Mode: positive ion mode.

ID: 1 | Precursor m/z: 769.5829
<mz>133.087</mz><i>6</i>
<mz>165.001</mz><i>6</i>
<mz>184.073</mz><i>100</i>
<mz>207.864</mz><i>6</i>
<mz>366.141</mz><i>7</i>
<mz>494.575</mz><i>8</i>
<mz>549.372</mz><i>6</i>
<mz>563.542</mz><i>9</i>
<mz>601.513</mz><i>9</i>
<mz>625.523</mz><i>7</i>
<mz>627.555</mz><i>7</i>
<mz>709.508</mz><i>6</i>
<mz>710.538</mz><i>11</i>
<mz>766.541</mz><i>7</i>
Ion formula probably C43H82N2O7P+. This ion alone may not settle the call. RT 8.5 min.
Peak assignments: 710.538 C40H75N2O6P+• | 184.073 C5H15NO4P+

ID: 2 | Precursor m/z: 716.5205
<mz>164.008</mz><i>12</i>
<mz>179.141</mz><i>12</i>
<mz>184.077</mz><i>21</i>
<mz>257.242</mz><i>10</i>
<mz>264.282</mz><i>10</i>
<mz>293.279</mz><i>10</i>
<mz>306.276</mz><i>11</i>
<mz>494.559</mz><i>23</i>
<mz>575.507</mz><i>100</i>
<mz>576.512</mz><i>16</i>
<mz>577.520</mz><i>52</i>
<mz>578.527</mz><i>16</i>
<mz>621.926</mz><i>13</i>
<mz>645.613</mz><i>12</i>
Ion formula probably C39H75NO8P+. RT 13.0 min.

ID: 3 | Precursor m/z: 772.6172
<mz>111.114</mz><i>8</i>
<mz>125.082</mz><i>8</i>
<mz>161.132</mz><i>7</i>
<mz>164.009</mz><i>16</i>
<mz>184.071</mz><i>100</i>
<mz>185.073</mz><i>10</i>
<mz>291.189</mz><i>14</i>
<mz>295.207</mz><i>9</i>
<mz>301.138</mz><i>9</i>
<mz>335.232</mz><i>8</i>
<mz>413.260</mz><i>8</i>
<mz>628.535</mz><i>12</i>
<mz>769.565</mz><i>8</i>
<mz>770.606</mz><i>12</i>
Fragments with one fitting formula: 161.132 C12H17+, 125.082 C5H9N4+. RT 9.6 min.

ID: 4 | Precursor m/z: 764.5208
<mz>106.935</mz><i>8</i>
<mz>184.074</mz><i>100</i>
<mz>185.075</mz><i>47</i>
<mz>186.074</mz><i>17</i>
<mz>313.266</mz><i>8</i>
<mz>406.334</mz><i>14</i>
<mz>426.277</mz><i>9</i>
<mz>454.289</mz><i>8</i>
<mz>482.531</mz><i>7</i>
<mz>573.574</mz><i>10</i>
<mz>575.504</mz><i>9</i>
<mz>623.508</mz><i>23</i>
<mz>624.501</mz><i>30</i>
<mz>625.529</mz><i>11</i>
Ion formula probably C43H75NO8P+. RT 8.4 min.
Peak assignments: 624.501 C40H66NO4+ loss of C3H9O4P | 575.504 C37H67O4+ loss of C6H8NO4P | 482.531 C32H68NO+ | 426.277 C23H41NO4P+ | 184.074 C5H15NO4P+

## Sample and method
Organism listed for the study: Pseudomonas aeruginosa group
MS platform: maXis
Setting: pH 8
Health: cystic fibrosis
Material: sputum culture in artificial CF medium
Dataset: WinCF pH Experiments
